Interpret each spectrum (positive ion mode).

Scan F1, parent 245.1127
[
83.050 = 0.08 = C5H7O+
84.045 = 0.13 = C4H6NO+
86.097 = 0.08 = C5H12N+
97.029 = 0.19 = C5H5O2+
99.044 = 0.12 = C5H7O2+
110.060 = 0.10 = C6H8NO+
112.051 = 0.10
113.035 = 1.00 = C4H5N2O2+
115.039 = 0.09
116.071 = 0.12 = C5H10NO2+
126.055 = 0.10 = C6H8NO2+
138.055 = 0.18 = C7H8NO2+
145.049 = 0.08 = C6H9O4+
168.065 = 0.08 = C8H10NO3+ (loss of C2H7NO2)
185.093 = 0.08 = C8H13N2O3+ (loss of C2H4O2)
186.099 = 0.10
227.102 = 0.15 = C10H15N2O4+ (loss of H2O)
245.114 = 0.42 = C10H17N2O5+ precursor
]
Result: Ion formula C10H17N2O5+; adduct and structure open. This scan alone may not settle the call. It comes off at 51 s.

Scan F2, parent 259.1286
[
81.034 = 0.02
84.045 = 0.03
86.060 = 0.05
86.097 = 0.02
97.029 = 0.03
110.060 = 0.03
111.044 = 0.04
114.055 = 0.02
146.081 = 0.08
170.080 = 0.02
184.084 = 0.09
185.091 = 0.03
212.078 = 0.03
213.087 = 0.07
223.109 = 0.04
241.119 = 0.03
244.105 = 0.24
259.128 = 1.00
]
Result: Precursor loses H2O to 241.119, 2 H2O to 223.109, C2H6O to 213.087. Low-mass fragments fit 146.081 C6H12NO3+, 111.044 C6H7O2+, 110.060 C6H8NO+, 97.029 C5H5O2+, 86.097 C5H12N+, 86.060 C4H8NO+, 84.045 C4H6NO+, 81.034 C5H5O+. It comes off at 52 s.

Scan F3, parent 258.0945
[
84.081 = 0.03 = C5H10N+
86.097 = 0.05 = C5H12N+
98.060 = 0.03 = C5H8NO+
104.107 = 0.19 = C5H14NO+
109.076 = 0.03
112.050 = 0.03
112.076 = 0.03 = C6H10NO+
116.071 = 0.08 = C5H10NO2+
150.019 = 0.03
152.070 = 0.03 = C8H10NO2+
180.101 = 0.03
194.081 = 0.03
197.128 = 0.03
198.111 = 0.08
226.069 = 0.03 = C8H13NNaO5+ (loss of CH4O)
240.076 = 0.12
240.124 = 0.04
258.094 = 1.00 = C9H17NNaO6+ precursor
]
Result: Likely Methyl 2-acetamido-2-deoxy-glucopyranoside, COC1OC(CO)C(O)C(O)C1NC(C)=O or a close isomer (C9H17NO6, [M+Na]+). Another ion of the same compound would help confirm this. It comes off at 54 s.

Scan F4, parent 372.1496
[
75.045 = 0.75 = C3H7O2+
83.050 = 0.26 = C5H7O+
85.029 = 0.89 = C4H5O2+
87.045 = 0.43 = C4H7O2+
97.029 = 0.30 = C5H5O2+
99.044 = 0.32 = C5H7O2+
101.060 = 0.15 = C5H9O2+
111.044 = 0.31 = C6H7O2+
127.039 = 0.30 = C6H7O3+
129.055 = 0.29 = C6H9O3+
141.018 = 1.00 = C6H5O4+
145.049 = 0.23 = C6H9O4+
155.034 = 0.50 = C7H7O4+
159.029 = 0.11 = C6H7O5+
159.065 = 0.25 = C7H11O4+
173.045 = 0.16 = C7H9O5+
177.076 = 0.16 = C7H13O5+
355.102 = 0.11
]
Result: Tentatively COC1OC(C(=O)O)C(OC2OC(C)C(O)C(O)C2O)C(O)C1O or a related isomer (C13H22O11, [M+NH4]+). It comes off at 59 s.

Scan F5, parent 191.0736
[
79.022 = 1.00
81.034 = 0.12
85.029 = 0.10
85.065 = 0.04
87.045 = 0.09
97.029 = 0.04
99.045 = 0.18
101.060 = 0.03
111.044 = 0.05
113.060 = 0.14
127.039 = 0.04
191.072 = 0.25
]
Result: Tentative formulas, best first: C8H15O3S+ 0.87. If C8H15O3S+: fragments: 113.060 C6H9O2+, 111.044 C6H7O2+, 99.045 C5H7O2+, 97.029 C5H5O2+, 87.045 C4H7O2+, 85.029 C4H5O2+, 81.034 C5H5O+, 79.022 C2H7OS+. It comes off at 63 s.

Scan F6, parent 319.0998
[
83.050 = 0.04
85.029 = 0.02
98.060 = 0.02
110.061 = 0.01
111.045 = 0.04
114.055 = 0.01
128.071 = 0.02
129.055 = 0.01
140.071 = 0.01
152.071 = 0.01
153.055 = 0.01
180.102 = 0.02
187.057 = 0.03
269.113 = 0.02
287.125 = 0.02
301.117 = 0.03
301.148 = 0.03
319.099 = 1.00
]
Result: Precursor loses C5H8O4 to 187.057. Low-mass fragments fit 152.071 C8H10NO2+, 140.071 C7H10NO2+, 129.055 C6H9O3+, 128.071 C6H10NO2+, 114.055 C5H8NO2+, 111.045 C6H7O2+, 110.061 C6H8NO+, 98.060 C5H8NO+, 85.029 C4H5O2+, 83.050 C5H7O+. It comes off at 64 s.

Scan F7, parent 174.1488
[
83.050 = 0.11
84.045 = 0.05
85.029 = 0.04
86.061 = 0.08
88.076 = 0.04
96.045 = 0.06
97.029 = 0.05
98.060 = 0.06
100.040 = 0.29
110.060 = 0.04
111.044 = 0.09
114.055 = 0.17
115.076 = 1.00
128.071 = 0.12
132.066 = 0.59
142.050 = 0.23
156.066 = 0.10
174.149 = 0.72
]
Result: Ion C9H20NO2+, likely [M]+ of C9H20NO2; structure open. It comes off at 66 s.

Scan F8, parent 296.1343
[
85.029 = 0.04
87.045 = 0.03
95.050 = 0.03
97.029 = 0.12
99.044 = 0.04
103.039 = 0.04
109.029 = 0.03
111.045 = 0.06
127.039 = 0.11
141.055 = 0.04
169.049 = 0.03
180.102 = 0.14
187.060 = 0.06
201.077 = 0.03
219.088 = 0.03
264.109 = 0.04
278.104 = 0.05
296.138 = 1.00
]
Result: Precursor loses CH4O to 264.109. Low-mass fragments fit 103.039 C4H7O3+, 99.044 C5H7O2+, 95.050 C6H7O+, 87.045 C4H7O2+, 85.029 C4H5O2+. It comes off at 68 s.

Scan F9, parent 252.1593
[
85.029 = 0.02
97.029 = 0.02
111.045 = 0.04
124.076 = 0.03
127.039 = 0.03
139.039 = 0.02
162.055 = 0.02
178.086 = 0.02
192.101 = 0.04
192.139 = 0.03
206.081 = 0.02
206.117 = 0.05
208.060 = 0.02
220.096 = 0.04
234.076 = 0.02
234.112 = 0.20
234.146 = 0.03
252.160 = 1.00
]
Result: Ion formula probably C14H22NO3+. It comes off at 73 s.

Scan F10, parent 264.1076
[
83.050 = 0.35 = C5H7O+
84.045 = 0.23 = C4H6NO+
85.029 = 0.21 = C4H5O2+
86.061 = 0.12 = C4H8NO+
104.071 = 0.29 = C4H10NO2+
110.060 = 0.14 = C6H8NO+
111.044 = 0.40 = C6H7O2+
126.055 = 0.33 = C6H8NO2+
128.071 = 0.28 = C6H10NO2+
129.055 = 0.16 = C6H9O3+
144.066 = 1.00 = C6H10NO3+
146.081 = 0.15 = C6H12NO3+
155.034 = 0.12 = C7H7O4+
169.050 = 0.13 = C8H9O4+ (loss of C2H9NO3)
190.071 = 0.13 = C7H12NO5+ (loss of C3H6O2)
214.107 = 0.19
232.118 = 0.46
246.112 = 0.17
]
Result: Ion C10H18NO7+, likely [M+H]+ of C10H17NO7; structure open. It comes off at 74 s.

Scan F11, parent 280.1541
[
83.050 = 0.02 = C5H7O+
87.045 = 0.02 = C4H7O2+
95.050 = 0.02 = C6H7O+
97.029 = 0.02 = C5H5O2+
99.045 = 0.02 = C5H7O2+
111.045 = 0.03 = C6H7O2+
113.060 = 0.02 = C6H9O2+
139.039 = 0.02 = C7H7O3+
153.054 = 0.02 = C8H9O3+
216.139 = 0.02 = C14H18NO+ (loss of CH2O2 + H2O)
220.134 = 0.02 = C13H18NO2+ (loss of C2H4O2)
248.091 = 0.03
248.114 = 0.03
262.070 = 0.02
262.105 = 0.05
262.145 = 0.03 = C15H20NO3+ (loss of H2O)
263.103 = 0.02
280.155 = 1.00 = C15H22NO4+ precursor
]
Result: Ion formula probably C15H22NO4+. It comes off at 80 s.

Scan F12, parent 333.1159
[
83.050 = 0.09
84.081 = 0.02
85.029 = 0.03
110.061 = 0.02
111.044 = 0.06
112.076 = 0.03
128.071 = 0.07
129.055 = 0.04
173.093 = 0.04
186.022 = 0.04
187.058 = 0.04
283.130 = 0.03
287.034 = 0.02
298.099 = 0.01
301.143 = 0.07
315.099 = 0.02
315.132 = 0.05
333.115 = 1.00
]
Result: Precursor loses C6H10O4 to 187.058. Low-mass fragments fit 173.093 C7H13N2O3+, 129.055 C6H9O3+, 128.071 C6H10NO2+, 112.076 C6H10NO+, 111.044 C6H7O2+, 110.061 C6H8NO+, 85.029 C4H5O2+, 84.081 C5H10N+, 83.050 C5H7O+. It comes off at 81 s.

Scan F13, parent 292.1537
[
83.050 = 0.02 = C5H7O+
96.081 = 0.02 = C6H10N+
111.044 = 0.02 = C6H7O2+
116.071 = 0.02 = C5H10NO2+
128.071 = 0.02 = C6H10NO2+
137.060 = 0.02 = C8H9O2+
139.039 = 0.02 = C7H7O3+
139.076 = 0.03 = C8H11O2+
211.061 = 0.03
239.056 = 0.02
239.092 = 0.02
257.067 = 0.02
257.102 = 0.02
260.112 = 0.02
260.150 = 0.03
274.109 = 0.04
274.145 = 0.02 = C16H20NO3+ (loss of H2O)
292.155 = 1.00 = C16H22NO4+ precursor
]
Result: Ion formula probably C16H22NO4+. This scan alone may not settle the call. It comes off at 82 s.

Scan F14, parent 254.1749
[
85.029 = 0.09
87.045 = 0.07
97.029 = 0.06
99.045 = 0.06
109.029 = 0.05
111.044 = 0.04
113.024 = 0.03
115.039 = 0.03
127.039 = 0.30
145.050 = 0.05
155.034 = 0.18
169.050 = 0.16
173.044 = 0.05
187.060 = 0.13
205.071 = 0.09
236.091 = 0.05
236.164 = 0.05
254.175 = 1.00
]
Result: Low-mass fragments fit 127.039 C6H7O3+, 115.039 C5H7O3+, 113.024 C5H5O3+, 111.044 C6H7O2+, 109.029 C6H5O2+, 99.045 C5H7O2+, 97.029 C5H5O2+, 87.045 C4H7O2+, 85.029 C4H5O2+. It comes off at 90 s.

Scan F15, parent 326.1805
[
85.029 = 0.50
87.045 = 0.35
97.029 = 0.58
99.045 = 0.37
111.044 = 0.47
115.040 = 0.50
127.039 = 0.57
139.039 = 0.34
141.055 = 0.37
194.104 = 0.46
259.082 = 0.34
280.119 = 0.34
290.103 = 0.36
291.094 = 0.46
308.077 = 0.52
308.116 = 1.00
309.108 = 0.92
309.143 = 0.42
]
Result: Ion formula probably C13H28NO8+. Another ion of the same compound would help confirm this. It comes off at 97 s.

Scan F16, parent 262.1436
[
83.050 = 0.03 = C5H7O+
97.076 = 0.02
110.060 = 0.02 = C6H8NO+
111.044 = 0.03 = C6H7O2+
121.065 = 0.06 = C8H9O+
126.055 = 0.04 = C6H8NO2+
128.071 = 0.03 = C6H10NO2+
142.050 = 0.03 = C6H8NO3+
167.070 = 0.02 = C9H11O3+ (loss of C6H9N)
170.081 = 0.03 = C8H12NO3+ (loss of C7H8)
188.092 = 0.02
209.081 = 0.02
212.092 = 0.02
219.113 = 0.07
227.092 = 0.03
230.102 = 0.03
244.135 = 0.03 = C15H18NO2+ (loss of H2O)
262.145 = 1.00 = C15H20NO3+ precursor
]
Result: Ion formula probably C15H20NO3+. It comes off at 111 s.

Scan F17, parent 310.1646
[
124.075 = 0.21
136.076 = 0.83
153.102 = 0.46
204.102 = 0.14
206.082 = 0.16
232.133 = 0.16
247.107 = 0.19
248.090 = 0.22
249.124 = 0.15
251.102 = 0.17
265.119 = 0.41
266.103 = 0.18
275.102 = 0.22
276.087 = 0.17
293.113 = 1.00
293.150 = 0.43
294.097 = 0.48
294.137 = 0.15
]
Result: Likely metal adduct ion. It comes off at 114 s.

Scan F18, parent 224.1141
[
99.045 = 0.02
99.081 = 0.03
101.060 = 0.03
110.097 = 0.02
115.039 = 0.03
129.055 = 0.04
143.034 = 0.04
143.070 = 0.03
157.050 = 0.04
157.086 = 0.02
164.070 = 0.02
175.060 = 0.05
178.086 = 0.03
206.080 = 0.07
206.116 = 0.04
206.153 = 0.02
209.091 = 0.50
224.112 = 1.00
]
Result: Low-mass fragments fit 101.060 C5H9O2+. It comes off at 116 s.

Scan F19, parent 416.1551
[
85.029 = 0.37 = C4H5O2+
99.044 = 0.48 = C5H7O2+
111.045 = 0.42 = C6H7O2+
127.039 = 0.54 = C6H7O3+
141.055 = 0.39 = C7H9O3+
155.034 = 0.68 = C7H7O4+
159.065 = 0.40 = C7H11O4+
271.097 = 0.46 = C16H15O4+
299.092 = 0.34 = C17H15O5+
317.102 = 0.65
335.076 = 0.45
335.113 = 0.79 = C17H19O7+ (loss of CH7NO3)
345.097 = 0.47 = C18H17O7+ (loss of H9NO3)
363.108 = 0.86 = C18H19O8+ (loss of 2 H2O + NH3)
381.081 = 0.58
381.122 = 1.00
399.092 = 0.36
399.136 = 0.42
]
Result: Ion C18H26NO10+, likely [M+NH4]+ of C18H22O10; structure open. It comes off at 122 s.

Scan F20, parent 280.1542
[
83.050 = 0.02 = C5H7O+
97.029 = 0.02 = C5H5O2+
111.044 = 0.05 = C6H7O2+
113.060 = 0.02 = C6H9O2+
125.060 = 0.03 = C7H9O2+
139.039 = 0.04 = C7H7O3+
153.055 = 0.02 = C8H9O3+
182.118 = 0.08 = C10H16NO2+ (loss of C5H6O2)
213.076 = 0.02
220.133 = 0.04
234.111 = 0.05
244.098 = 0.03
248.091 = 0.03
262.073 = 0.04
262.104 = 0.09
262.147 = 0.06
263.105 = 0.03
280.155 = 1.00 = C15H22NO4+ precursor
]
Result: Ion formula C15H22NO4+; adduct and structure open. It comes off at 123 s.

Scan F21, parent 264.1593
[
83.050 = 0.03 = C5H7O+
84.045 = 0.03 = C4H6NO+
110.060 = 0.03 = C6H8NO+
111.044 = 0.05 = C6H7O2+
126.055 = 0.04 = C6H8NO2+
128.071 = 0.06 = C6H10NO2+
138.055 = 0.02 = C7H8NO2+
140.070 = 0.02 = C7H10NO2+
160.112 = 0.02 = C11H14N+
196.097 = 0.11 = C10H14NO3+ (loss of C5H8)
214.107 = 0.05
218.118 = 0.07 = C13H16NO2+ (loss of C2H6O)
220.132 = 0.02
232.117 = 0.07
246.077 = 0.02
246.112 = 0.20
247.095 = 0.03
264.160 = 1.00 = C15H22NO3+ precursor
]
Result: Ion formula probably C15H22NO3+. It comes off at 124 s.

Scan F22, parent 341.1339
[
203.107 = 0.12 = C13H15O2+
217.086 = 0.13 = C13H13O3+
231.102 = 0.13 = C14H15O3+
232.097 = 0.13 = C13H14NO3+
234.113 = 0.14 = C13H16NO3+
250.107 = 0.14 = C13H16NO4+ (loss of C2H5NO3)
259.095 = 0.16
260.093 = 0.18 = C14H14NO4+ (loss of CH7NO3)
277.116 = 0.23
278.102 = 0.34
295.129 = 0.22 = C14H19N2O5+ (loss of CH2O2)
296.113 = 0.18 = C14H18NO6+ (loss of CH3NO)
305.112 = 0.29
306.098 = 0.37 = C15H16NO6+ (loss of H2O + NH3)
323.123 = 0.69
323.162 = 0.19
324.110 = 0.52
341.134 = 1.00 = C15H21N2O7+ precursor
]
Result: Ion formula C15H21N2O7+; adduct and structure open. It comes off at 130 s.

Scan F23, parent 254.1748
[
75.045 = 0.03 = C3H7O2+
87.045 = 0.03 = C4H7O2+
99.044 = 0.03 = C5H7O2+
111.044 = 0.04 = C6H7O2+
127.039 = 0.04 = C6H7O3+
155.034 = 0.04
168.138 = 0.03 = C10H18NO+ (loss of C4H6O2)
169.049 = 0.05
187.060 = 0.03
190.085 = 0.02
208.097 = 0.03
208.132 = 0.02
218.154 = 0.03 = C14H20NO+ (loss of 2 H2O)
236.092 = 0.09
236.129 = 0.02
236.164 = 0.10 = C14H22NO2+ (loss of H2O)
237.123 = 0.04
254.175 = 1.00 = C14H24NO3+ precursor
]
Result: Ion formula probably C14H24NO3+. It comes off at 131 s.

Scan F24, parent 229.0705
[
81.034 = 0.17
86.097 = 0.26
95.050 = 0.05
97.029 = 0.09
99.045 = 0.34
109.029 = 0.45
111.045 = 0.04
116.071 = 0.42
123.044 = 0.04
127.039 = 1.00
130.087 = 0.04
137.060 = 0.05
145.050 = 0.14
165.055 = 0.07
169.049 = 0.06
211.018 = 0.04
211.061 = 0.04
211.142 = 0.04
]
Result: Low-mass fragments fit 127.039 C6H7O3+, 109.029 C6H5O2+, 99.045 C5H7O2+, 97.029 C5H5O2+, 81.034 C5H5O+. It comes off at 136 s.

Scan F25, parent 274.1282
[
84.045 = 0.30 = C4H6NO+
84.081 = 0.08 = C5H10N+
86.097 = 0.29 = C5H12N+
88.076 = 1.00 = C4H10NO+
129.102 = 0.06
139.039 = 0.16 = C7H7O3+
144.065 = 0.39 = C6H10NO3+
161.092 = 0.44
167.034 = 0.24
179.070 = 0.10 = C10H11O3+ (loss of C2H9NO3)
193.086 = 0.10 = C11H13O3+ (loss of CH7NO3)
211.097 = 0.05 = C11H15O4+ (loss of CH5NO2)
221.082 = 0.07 = C12H13O4+ (loss of 2 H2O + NH3)
239.091 = 0.15
256.080 = 0.06
256.117 = 0.29
256.154 = 0.07
257.102 = 0.15 = C12H17O6+ (loss of NH3)
]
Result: Ion formula probably C12H20NO6+. It comes off at 145 s.

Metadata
Source given for the study: environmental samples
Mass spectrometer: Q Exactive
Preparation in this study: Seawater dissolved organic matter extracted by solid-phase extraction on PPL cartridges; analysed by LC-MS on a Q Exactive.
Study design: Dissolved organic matter from seawater collected during a student cruise in the California Current Ecosystem was extracted on PPL cartridges and profiled by LC-MS.
Setting: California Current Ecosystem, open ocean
Extract: solid-phase extraction, PPL cartridge
Material: seawater dissolved organic matter
Title: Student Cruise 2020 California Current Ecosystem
